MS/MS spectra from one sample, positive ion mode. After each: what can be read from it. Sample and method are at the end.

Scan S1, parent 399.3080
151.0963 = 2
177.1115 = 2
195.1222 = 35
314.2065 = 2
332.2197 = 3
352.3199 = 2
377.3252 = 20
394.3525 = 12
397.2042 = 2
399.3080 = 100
Ion C21H44NaO5+, likely [M+Na]+ of C21H44O5; structure open. Class: Organooxygen compounds. This ion alone may not settle the call. RT 2.2 min.
Peak formulas, by exact mass: m/z 151.0963 C6H15O4+; m/z 195.1222 C8H19O5+; m/z 399.3080 precursor

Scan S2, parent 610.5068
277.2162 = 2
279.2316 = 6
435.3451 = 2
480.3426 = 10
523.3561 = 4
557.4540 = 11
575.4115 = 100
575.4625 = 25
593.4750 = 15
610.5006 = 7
Ion formula probably C36H68NO6+. A better scan would help confirm this. Much of the strong signal is not assigned to this ion. RT 2.0 min.

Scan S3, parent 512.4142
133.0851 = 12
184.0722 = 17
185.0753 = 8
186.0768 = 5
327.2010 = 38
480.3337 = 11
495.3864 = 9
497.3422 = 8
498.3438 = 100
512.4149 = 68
Ion C26H58NO8+, likely [M+NH4]+ of C26H54O8; structure open. RT 1.6 min.

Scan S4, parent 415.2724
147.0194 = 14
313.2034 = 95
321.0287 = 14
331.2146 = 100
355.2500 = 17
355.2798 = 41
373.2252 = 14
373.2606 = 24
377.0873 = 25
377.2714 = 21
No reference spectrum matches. Formula: undetermined. Precursor loses C2H2O to 373.2606, C3H6 to 373.2252, C2H4O2 to 355.2500. RT 2.2 min.

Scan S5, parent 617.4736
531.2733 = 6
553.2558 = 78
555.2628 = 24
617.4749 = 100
Ion formula probably C36H66NaO6+. This ion alone may not settle the call. Much of the strong signal is not assigned to this ion. RT 2.2 min.

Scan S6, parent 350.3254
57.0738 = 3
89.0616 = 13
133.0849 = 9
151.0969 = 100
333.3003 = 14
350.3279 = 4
Tentatively 2-[2-(2-tridecoxyethoxy)ethoxy]ethanol, CCCCCCCCCCCCCOCCOCCOCCO or a related isomer (C19H40O4, [M+NH4]+). RT 2.3 min.
Candidates for C19H40O4 [M+NH4]+, with the chance of each: 0.51 2-[2-(2-tridecoxyethoxy)ethoxy]ethanol, CCCCCCCCCCCCCOCCOCCOCCO; 0.49 other
Peak formulas, by exact mass: m/z 151.0969 C6H15O4+; m/z 333.3003 C19H41O4+; m/z 350.3279 precursor

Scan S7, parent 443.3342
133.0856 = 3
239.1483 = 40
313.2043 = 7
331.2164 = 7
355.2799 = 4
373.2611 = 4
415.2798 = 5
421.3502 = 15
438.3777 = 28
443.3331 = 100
Composition C23H48NaO6+; not identified further. This ion alone may not settle the call. RT 2.2 min.

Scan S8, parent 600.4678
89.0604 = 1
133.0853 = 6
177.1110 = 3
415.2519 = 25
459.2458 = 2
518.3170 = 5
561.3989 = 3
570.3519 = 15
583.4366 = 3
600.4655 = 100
Tentatively Polidocanol, CCCCCCCCCCCCOCCOCCOCCOCCOCCOCCOCCOCCOCCO or a related isomer (C30H62O10, [M+NH4]+). RT 1.6 min.
Candidates for C30H62O10 [M+NH4]+, with the chance of each: 0.63 Polidocanol, CCCCCCCCCCCCOCCOCCOCCOCCOCCOCCOCCOCCOCCO; 0.03 CCCCCCCCCCC(C)OCCOCCOCCOCCOCCOCCOCCOCCOCCO (in silico); 0.34 other
Peak formulas, by exact mass: m/z 89.0604 C4H9O2+; m/z 133.0853 C6H13O3+; m/z 177.1110 C8H17O4+; m/z 415.2519 C18H39O10+; m/z 583.4366 C30H63O10+; m/z 600.4655 precursor

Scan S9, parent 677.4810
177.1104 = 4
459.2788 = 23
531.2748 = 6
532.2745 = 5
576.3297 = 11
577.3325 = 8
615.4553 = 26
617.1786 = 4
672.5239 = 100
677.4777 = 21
Ion formula probably C34H70NaO11+. This ion alone may not settle the call. Much of the strong signal is not assigned to this ion. RT 2.3 min.

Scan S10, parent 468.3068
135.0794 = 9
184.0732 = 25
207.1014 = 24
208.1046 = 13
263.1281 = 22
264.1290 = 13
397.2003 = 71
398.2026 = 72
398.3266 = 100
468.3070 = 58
Composition C22H47NO7P+; not identified further. RT 1.2 min.

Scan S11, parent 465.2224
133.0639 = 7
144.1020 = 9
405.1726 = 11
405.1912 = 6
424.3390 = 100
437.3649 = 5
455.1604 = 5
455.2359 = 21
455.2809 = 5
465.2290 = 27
Composition C26H34NaO6+; not identified further. This ion alone may not settle the call. Much of the strong signal is not assigned to this ion. RT 1.3 min.

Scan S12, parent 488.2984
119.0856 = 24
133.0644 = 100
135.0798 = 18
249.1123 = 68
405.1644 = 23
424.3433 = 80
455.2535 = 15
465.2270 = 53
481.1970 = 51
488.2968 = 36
Ion formula probably C28H42NO6+. RT 1.3 min.
Peak formulas, by exact mass: m/z 119.0856 C9H11+; m/z 133.0644 C9H9O+; m/z 135.0798 C9H11O+; m/z 249.1123 C14H17O4+; m/z 488.2968 precursor

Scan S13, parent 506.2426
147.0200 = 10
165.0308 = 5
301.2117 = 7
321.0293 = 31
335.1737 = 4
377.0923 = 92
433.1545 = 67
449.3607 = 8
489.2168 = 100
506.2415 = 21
Ion C23H42NO7P2+, likely [M+NH4]+ of C23H38O7P2; structure open. RT 2.3 min.
Candidates for C23H38O7P2 [M+NH4]+, with the chance of each: 0.18 CC(C)(C)c1cc(C(C)(C)C)c(OP2OCC3(CO2)COP(=O)(O)OC3)c(C(C)(C)C)c1 (in silico); 0.82 other
Peak formulas, by exact mass: m/z 147.0200 C5H8O3P+; m/z 165.0308 C5H10O4P+; m/z 321.0293 C11H15O7P2+; m/z 377.0923 C15H23O7P2+; m/z 433.1545 C19H31O7P2+; m/z 489.2168 C23H39O7P2+; m/z 506.2415 precursor

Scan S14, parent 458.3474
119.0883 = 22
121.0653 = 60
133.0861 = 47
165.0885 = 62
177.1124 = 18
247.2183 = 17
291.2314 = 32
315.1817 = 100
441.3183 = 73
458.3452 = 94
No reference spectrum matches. Formula: undetermined. RT 1.6 min.

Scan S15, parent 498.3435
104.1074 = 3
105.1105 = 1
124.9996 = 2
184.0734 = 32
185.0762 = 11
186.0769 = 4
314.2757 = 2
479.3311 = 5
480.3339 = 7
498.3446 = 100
Ion formula probably C24H51NO7P+. The selected precursor is its M+2 isotope peak. RT 1.6 min.

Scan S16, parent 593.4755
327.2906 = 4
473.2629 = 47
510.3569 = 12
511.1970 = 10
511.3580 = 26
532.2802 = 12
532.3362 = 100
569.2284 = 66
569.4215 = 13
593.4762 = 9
Ion formula probably C36H65O6+. This ion alone may not settle the call. Much of the strong signal is not assigned to this ion. RT 2.2 min.

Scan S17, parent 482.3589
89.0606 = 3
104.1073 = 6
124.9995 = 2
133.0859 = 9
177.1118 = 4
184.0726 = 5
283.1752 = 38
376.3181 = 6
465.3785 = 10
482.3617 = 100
Ion formula probably C24H53NO6P+. RT 2.0 min.

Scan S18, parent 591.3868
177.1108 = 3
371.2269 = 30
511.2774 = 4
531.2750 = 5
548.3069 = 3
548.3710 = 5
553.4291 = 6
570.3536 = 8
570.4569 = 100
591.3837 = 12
Composition C29H60KO9+; not identified further. This ion alone may not settle the call. Much of the strong signal is not assigned to this ion. RT 2.1 min.

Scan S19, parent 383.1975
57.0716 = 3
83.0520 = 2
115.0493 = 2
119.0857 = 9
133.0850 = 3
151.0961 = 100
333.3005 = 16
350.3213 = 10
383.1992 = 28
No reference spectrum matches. Ranked ion formulas (unconfirmed): C22H27N2O4+ (score 0.12, explains 58%). Fragments with one fitting formula: 119.0857 C9H11+. RT 2.3 min.

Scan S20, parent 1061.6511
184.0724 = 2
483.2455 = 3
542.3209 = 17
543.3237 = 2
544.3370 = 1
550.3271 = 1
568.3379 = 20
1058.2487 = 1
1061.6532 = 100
Composition C52H100N2NaO14P2+; not identified further. This ion alone may not settle the call. RT 1.4 min.

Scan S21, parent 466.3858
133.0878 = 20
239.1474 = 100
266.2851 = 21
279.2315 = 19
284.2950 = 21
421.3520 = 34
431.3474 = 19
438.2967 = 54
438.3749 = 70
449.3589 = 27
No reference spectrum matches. Formula: undetermined. Precursor loses NH3 to 449.3589, H2O + NH3 to 431.3474. RT 2.0 min.

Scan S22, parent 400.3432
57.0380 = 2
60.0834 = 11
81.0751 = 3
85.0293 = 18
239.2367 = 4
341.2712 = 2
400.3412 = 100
Ion formula probably C23H46NO4+. Class: Fatty Acyls. A better scan would help confirm this. RT 1.6 min.
Peak formulas, by exact mass: m/z 85.0293 C4H5O2+; m/z 239.2367 C16H31O+; m/z 341.2712 C20H37O4+; m/z 400.3412 precursor

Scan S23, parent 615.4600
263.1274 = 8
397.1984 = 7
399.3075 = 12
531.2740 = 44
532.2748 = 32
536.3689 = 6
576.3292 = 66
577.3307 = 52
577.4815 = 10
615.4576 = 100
Ion formula probably C36H64NaO6+. This ion alone may not settle the call. Much of the strong signal is not assigned to this ion. RT 2.3 min.

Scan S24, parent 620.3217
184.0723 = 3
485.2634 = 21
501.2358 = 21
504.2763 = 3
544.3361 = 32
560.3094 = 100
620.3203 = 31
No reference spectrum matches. Ranked ion formulas (unconfirmed): C29H50NO13+ (score 0.09, explains 100%). RT 1.8 min.

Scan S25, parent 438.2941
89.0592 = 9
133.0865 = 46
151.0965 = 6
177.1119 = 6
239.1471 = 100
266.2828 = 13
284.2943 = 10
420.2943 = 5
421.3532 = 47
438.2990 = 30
Ion formula probably C21H45NO6P+. RT 2.0 min.

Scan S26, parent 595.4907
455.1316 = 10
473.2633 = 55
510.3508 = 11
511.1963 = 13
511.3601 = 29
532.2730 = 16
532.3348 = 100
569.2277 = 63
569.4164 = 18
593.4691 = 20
Ion formula probably C36H67O6+. This spectrum alone may not be enough to confirm it. Much of the strong signal is not assigned to this ion. RT 2.2 min.

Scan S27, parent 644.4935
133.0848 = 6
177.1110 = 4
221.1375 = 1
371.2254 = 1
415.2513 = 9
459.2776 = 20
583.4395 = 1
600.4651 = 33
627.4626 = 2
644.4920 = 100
Ion C32H70NO11+, likely [M+NH4]+ of C32H66O11; structure open. RT 1.6 min.
Candidates for C32H66O11 [M+NH4]+, with the chance of each: 0.49 CCCCCCCCCCCCOCCOCCOCCOCCOCCOCCOCCOCCOCCOCCO; 0.51 other
Peak formulas, by exact mass: m/z 133.0848 C6H13O3+; m/z 177.1110 C8H17O4+; m/z 415.2513 C18H39O10+; m/z 459.2776 C20H43O11+; m/z 627.4626 C32H67O11+; m/z 644.4920 precursor

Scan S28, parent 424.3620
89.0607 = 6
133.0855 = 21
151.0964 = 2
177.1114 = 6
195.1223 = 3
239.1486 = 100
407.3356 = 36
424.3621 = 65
Likely Laureth-5, CCCCCCCCCCCCOCCOCCOCCOCCOCCO or a close isomer (C22H46O6, [M+NH4]+). RT 1.7 min.
Candidates for C22H46O6 [M+NH4]+, with the chance of each: 0.78 Laureth-5, CCCCCCCCCCCCOCCOCCOCCOCCOCCO; 0.04 CCCCCCCCCCC(C)OCCOCCOCCOCCOCCO; 0.18 other
Peak formulas, by exact mass: m/z 239.1486 C10H23O6+; m/z 407.3356 C22H47O6+; m/z 424.3621 precursor

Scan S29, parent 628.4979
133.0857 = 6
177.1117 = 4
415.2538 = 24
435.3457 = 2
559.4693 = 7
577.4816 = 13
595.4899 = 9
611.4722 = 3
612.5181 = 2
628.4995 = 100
Ion formula probably C32H70NO10+. RT 2.3 min.
Candidates for C32H66O10 [M+NH4]+, with the chance of each: 0.24 CCCCCCCCCCCCCCOCCOCCOCCOCCOCCOCCOCCOCCOCCO; 0.04 CCCCCCCCCCCCC(C)OCCOCCOCCOCCOCCOCCOCCOCCOCCO (in silico); 0.72 other
Peak formulas, by exact mass: m/z 133.0857 C6H13O3+; m/z 177.1117 C8H17O4+; m/z 415.2538 C18H39O10+; m/z 611.4722 C32H67O10+; m/z 628.4995 precursor

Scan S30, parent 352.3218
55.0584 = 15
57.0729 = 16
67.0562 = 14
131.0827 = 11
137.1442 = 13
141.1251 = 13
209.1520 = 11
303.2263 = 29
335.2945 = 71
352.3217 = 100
Composition C22H42NO2+; not identified further. A better scan would help confirm this. RT 2.1 min.

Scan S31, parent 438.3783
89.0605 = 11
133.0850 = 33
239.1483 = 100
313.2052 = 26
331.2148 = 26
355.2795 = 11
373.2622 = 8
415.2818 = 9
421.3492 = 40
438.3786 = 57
Ion C23H52NO6+, likely [M+NH4]+ of C23H48O6; structure open. A better scan would help confirm this. RT 2.2 min.
Candidates for C23H48O6 [M+NH4]+, with the chance of each: 0.12 2-[2-[2-[2-(2-tridecoxyethoxy)ethoxy]ethoxy]ethoxy]ethanol, CCCCCCCCCCCCCOCCOCCOCCOCCOCCO; 0.04 CCCCCCCCCCCC(C)OCCOCCOCCOCCOCCO (in silico); 0.84 other
Peak formulas, by exact mass: m/z 239.1483 C10H23O6+; m/z 421.3492 C23H49O6+; m/z 438.3786 precursor

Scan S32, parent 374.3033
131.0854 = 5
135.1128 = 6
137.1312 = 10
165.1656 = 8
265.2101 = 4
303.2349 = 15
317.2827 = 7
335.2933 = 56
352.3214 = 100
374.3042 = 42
Composition C22H41NNaO2+; not identified further. This ion alone may not settle the call. Much of the strong signal is not assigned to this ion. RT 2.1 min.

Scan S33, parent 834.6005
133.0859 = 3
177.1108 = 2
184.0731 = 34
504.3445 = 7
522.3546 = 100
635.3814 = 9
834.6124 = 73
Ion C48H85NO8P+, likely [M+H]+ of C48H84NO8P; structure open. RT 1.7 min.
Peak formulas, by exact mass: m/z 184.0731 C5H15NO4P+; m/z 504.3445 C26H51NO6P+; m/z 522.3546 C26H53NO7P+

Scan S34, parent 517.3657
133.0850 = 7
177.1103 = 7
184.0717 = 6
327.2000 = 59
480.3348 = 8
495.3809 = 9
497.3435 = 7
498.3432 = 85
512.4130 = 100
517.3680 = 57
Ion formula probably C26H54NaO8+. This ion alone may not settle the call. Much of the strong signal is not assigned to this ion. RT 1.7 min.

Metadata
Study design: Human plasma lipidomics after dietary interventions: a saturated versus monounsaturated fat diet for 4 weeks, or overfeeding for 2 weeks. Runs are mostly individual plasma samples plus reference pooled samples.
Run type: pooled QC
Dataset: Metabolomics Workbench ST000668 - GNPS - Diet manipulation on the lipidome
